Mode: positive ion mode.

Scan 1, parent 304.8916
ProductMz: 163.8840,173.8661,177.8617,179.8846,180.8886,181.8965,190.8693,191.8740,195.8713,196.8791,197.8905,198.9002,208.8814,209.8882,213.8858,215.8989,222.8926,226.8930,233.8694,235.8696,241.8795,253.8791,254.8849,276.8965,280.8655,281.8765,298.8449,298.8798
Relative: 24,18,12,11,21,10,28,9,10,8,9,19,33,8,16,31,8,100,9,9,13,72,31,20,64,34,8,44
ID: Likely inorganic or metal-containing ion. Observed at 10.6 min.

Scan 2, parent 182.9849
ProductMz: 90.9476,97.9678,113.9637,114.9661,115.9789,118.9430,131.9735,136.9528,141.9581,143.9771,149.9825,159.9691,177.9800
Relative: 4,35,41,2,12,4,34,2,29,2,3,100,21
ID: Likely inorganic or metal-containing ion. Observed at 10.6 min.

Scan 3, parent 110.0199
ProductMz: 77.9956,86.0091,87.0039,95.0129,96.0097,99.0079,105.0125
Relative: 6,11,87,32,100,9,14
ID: Probably not a sample metabolite as such: magnesium adduct ion, MgC2H7O2Na+. A better scan would help confirm this. Observed at 10.6 min.

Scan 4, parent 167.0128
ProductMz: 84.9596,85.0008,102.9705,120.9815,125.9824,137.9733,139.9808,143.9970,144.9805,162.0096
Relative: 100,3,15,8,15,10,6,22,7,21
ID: Likely inorganic or metal-containing ion. Observed at 10.6 min.

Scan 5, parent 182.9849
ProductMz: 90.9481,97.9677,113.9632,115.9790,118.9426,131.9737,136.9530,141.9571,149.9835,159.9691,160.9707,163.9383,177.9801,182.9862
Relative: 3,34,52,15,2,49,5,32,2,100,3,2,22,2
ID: Likely inorganic or metal-containing ion. Observed at 10.6 min.

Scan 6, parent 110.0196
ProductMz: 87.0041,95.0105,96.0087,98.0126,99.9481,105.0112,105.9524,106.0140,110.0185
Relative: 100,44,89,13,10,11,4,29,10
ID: Probably not a sample metabolite as such: magnesium adduct ion, MgC2H7O2Na+. A better scan would help confirm this. Observed at 10.6 min.

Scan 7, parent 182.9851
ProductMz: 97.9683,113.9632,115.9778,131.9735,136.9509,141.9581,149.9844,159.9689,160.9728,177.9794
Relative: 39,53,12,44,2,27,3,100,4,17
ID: Likely inorganic or metal-containing ion. Observed at 10.6 min.

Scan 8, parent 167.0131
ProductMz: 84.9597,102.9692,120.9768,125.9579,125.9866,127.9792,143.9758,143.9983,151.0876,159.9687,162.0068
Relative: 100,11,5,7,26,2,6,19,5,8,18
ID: Likely inorganic or metal-containing ion. Observed at 10.6 min.

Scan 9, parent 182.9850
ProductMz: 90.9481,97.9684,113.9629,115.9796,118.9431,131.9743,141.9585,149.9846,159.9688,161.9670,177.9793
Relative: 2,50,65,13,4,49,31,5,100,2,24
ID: Likely inorganic or metal-containing ion. Observed at 10.6 min.

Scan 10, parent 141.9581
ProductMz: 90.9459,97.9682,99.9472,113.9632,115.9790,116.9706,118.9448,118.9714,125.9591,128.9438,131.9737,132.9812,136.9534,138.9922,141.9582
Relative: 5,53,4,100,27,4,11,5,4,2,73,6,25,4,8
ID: Likely inorganic or metal-containing ion. Observed at 10.6 min.

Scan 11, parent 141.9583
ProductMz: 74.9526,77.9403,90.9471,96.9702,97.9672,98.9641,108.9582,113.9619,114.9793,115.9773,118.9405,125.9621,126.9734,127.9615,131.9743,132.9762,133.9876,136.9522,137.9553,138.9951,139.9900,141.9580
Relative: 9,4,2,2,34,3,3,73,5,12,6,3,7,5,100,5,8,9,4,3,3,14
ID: Likely inorganic or metal-containing ion. Observed at 10.6 min.

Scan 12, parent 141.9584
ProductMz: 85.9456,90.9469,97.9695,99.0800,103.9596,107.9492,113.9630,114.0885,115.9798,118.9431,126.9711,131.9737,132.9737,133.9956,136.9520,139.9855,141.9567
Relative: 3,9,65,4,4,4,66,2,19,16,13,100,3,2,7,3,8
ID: Likely inorganic or metal-containing ion. Observed at 10.6 min.

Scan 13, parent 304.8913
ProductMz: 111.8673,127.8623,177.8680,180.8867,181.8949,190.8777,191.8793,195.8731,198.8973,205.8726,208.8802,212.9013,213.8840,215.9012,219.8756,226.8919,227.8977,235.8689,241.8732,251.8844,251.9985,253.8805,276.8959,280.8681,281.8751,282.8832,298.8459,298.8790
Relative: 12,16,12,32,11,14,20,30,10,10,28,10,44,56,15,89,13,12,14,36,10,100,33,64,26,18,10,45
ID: Likely inorganic or metal-containing ion. Observed at 10.7 min.

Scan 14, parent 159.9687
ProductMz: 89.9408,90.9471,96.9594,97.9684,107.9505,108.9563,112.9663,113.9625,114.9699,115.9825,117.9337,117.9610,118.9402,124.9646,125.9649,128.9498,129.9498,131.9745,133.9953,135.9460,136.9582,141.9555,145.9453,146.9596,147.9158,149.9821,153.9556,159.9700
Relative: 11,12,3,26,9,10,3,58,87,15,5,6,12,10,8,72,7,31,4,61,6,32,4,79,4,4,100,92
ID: Likely inorganic or metal-containing ion. Observed at 10.7 min.

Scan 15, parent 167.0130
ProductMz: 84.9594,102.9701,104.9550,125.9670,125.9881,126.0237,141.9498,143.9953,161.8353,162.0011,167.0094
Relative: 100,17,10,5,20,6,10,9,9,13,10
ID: Likely inorganic or metal-containing ion. Observed at 10.7 min.

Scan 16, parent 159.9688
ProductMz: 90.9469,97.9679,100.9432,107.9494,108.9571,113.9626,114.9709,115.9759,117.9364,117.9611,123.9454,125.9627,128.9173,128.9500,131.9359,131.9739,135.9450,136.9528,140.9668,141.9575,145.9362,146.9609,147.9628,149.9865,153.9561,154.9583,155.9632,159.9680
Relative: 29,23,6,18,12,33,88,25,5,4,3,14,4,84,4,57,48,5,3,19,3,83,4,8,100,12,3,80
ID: Likely inorganic or metal-containing ion. Observed at 10.7 min.

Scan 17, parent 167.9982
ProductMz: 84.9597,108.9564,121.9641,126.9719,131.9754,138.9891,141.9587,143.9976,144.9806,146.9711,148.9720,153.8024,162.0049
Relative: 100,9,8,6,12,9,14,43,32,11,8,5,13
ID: Likely inorganic or metal-containing ion. Observed at 10.7 min.

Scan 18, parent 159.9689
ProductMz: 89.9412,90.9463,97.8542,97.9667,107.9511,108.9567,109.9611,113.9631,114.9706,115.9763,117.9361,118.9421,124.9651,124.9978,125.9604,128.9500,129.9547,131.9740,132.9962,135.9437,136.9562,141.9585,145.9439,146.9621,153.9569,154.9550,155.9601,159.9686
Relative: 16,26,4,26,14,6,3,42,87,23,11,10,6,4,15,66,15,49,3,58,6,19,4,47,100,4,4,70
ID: Likely inorganic or metal-containing ion. Observed at 10.7 min.

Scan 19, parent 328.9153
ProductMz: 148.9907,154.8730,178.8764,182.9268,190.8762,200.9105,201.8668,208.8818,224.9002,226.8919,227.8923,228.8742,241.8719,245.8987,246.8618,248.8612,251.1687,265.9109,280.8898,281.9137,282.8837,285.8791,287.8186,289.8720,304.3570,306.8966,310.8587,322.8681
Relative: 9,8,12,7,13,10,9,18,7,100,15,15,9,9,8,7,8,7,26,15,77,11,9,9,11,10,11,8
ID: Likely inorganic or metal-containing ion. A better scan would help confirm this. Observed at 10.7 min.

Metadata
Source: Homo sapiens
Mass spectrometer: maXis
Method: RP C18 LC-MS/MS positive, maXis qTOF
Material: feces (swab extract)
Extract: 90% ethanol
Title: AMG 500 antibiotics 09222016
